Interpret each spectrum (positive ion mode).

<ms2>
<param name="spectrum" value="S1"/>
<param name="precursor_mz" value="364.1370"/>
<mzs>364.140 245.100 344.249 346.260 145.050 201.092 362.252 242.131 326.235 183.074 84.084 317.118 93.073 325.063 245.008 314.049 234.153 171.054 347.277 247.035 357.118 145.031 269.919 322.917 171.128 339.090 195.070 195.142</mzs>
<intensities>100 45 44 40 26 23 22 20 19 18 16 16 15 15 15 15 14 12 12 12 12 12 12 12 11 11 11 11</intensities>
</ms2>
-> The ion is C16H23NNaO7+. This ion alone may not settle the call. Much of the strong signal is not assigned to this ion. Elutes at 106 s.

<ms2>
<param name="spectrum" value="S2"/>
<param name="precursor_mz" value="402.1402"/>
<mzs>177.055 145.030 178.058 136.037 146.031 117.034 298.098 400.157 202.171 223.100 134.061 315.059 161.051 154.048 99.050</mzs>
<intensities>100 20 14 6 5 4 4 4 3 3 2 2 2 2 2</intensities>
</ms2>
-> Tentative composition C17H24NO10+. This ion alone may not settle the call. Elutes at 107 s.

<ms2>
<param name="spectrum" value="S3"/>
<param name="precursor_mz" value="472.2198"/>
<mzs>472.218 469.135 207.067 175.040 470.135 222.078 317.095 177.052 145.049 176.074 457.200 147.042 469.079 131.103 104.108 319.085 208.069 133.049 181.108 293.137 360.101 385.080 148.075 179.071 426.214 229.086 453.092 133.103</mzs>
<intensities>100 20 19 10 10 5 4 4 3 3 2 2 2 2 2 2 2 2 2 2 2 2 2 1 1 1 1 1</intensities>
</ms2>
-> Small ions: 104.108 C5H14NO+. Elutes at 109 s.

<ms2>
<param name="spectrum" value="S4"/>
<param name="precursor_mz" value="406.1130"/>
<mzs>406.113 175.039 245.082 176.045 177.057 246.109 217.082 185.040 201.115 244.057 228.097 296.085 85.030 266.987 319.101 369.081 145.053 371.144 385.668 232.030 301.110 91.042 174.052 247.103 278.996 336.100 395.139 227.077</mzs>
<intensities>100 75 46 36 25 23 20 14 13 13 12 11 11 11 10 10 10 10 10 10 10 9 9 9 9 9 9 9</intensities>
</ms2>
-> Likely formula C17H21NO9 ([M+Na]+, ion C17H21NNaO9+). This ion alone may not settle the call. Elutes at 109 s.

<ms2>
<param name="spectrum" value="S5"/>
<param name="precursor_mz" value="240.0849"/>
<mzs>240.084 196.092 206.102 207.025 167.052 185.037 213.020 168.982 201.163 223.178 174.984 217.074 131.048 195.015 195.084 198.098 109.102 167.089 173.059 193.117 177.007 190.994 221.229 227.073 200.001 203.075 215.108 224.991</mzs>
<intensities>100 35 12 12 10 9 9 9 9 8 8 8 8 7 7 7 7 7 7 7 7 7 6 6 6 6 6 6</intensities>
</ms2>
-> Tentative composition C9H15NNaO5+. This ion alone may not settle the call. Elutes at 110 s.

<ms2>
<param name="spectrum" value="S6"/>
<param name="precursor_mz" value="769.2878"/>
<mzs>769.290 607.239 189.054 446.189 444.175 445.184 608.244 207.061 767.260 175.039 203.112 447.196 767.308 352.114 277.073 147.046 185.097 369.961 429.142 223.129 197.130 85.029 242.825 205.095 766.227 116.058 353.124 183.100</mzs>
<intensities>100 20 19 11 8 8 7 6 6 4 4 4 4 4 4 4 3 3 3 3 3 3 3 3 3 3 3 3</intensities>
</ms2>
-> Neutral losses: C6H10O5 to 607.239, C12H20O10 to 445.184. Small ions: 85.029 C4H5O2+. Elutes at 116 s.

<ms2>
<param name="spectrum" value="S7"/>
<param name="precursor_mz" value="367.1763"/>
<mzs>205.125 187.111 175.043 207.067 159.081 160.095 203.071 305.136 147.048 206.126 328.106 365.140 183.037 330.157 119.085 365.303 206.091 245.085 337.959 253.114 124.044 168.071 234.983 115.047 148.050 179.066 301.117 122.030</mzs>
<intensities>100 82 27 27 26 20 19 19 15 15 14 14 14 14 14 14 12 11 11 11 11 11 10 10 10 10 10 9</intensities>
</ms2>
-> Neutral losses: C6H10O5 to 205.125, C6H12O6 to 187.111. Small ions: 119.085 C9H11+. Elutes at 116 s.

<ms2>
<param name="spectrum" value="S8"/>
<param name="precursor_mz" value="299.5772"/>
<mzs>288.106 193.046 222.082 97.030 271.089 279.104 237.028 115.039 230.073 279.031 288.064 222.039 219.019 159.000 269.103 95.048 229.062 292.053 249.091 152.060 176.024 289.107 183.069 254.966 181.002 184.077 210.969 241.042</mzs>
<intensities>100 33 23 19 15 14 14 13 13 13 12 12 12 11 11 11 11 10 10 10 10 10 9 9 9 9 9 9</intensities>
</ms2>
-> No annotation. Elutes at 126 s.

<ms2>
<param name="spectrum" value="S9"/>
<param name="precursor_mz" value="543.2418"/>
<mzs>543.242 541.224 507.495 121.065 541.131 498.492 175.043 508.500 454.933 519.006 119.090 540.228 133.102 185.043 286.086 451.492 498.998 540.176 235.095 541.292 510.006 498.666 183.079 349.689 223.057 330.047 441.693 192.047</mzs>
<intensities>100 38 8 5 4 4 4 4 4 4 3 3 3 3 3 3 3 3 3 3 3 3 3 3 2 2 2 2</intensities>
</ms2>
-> Tentative composition C24H40NaO12+. This ion alone may not settle the call. Elutes at 129 s.

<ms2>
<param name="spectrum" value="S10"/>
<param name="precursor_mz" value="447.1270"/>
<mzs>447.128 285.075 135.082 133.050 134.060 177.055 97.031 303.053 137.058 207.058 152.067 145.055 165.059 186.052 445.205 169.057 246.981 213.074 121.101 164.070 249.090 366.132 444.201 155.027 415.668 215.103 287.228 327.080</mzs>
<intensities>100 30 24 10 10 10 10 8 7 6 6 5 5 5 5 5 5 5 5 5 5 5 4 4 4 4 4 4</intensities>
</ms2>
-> Tentative composition C20H24NaO10+. This ion alone may not settle the call. Elutes at 129 s.

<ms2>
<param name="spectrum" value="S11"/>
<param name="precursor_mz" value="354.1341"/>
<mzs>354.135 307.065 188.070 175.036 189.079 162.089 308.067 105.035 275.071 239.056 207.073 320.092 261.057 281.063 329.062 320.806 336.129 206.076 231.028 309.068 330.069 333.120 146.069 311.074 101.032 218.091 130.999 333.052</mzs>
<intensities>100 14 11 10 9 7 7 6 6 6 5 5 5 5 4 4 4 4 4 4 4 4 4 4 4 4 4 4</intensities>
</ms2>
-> Main product ions: 320.092 C19H14NO4+, 275.071 C18H11O3+, 188.070 C11H10NO2+. Tentative composition C20H20NO5+. Elutes at 160 s.

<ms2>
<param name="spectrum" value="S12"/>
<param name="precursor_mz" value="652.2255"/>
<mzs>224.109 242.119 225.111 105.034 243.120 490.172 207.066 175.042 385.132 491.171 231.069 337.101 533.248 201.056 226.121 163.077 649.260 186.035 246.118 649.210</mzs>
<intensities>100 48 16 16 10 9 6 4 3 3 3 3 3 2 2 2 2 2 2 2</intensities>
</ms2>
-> Fragments: 242.119 C15H16NO2+, 224.109 C15H14NO+, 207.066 C11H11O4+, 105.034 C7H5O+. Tentative composition C30H38NO15+. Elutes at 164 s.

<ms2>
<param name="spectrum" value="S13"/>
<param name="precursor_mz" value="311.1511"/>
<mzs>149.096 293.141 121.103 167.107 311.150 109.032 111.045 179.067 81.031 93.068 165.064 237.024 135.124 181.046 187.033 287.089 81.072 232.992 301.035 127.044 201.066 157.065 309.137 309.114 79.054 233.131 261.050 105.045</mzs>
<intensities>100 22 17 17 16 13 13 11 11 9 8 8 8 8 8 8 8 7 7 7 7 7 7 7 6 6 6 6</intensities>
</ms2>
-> Likely formula C16H22O6 ([M+H]+, ion C16H23O6+). A better scan would help confirm this. Elutes at 166 s.

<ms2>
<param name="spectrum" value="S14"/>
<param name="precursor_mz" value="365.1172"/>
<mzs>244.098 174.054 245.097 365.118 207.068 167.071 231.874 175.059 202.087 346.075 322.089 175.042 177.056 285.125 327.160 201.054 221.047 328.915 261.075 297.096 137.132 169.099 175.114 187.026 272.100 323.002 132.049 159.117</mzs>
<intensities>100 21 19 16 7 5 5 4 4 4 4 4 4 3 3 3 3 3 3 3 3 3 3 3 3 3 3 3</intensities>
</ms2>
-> Tentative formulas, best first: C17H21N2O5S+ (81% of fragment height). Elutes at 178 s.

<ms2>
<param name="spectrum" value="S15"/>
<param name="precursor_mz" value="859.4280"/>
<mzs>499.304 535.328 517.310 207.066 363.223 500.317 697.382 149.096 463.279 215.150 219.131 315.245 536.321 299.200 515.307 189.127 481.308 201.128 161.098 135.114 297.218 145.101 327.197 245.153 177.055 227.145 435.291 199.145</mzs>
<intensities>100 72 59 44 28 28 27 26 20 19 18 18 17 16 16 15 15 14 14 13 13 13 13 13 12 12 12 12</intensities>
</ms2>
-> Peaks explained: 535.328 C30H47O8+, 499.304 C30H43O6+. Tentative composition C42H67O18+. Elutes at 183 s.

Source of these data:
Organism: Citrus sinensis
Acquired on: maXis 4G
Preparation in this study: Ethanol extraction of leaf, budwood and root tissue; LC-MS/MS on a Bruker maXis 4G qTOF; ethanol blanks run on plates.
Setting: orchard grove
Strain: Hamlin scion
Extract: ethanol
Disease rating: 3
Material: Roots
Genotype: rootstock Swingle
Study: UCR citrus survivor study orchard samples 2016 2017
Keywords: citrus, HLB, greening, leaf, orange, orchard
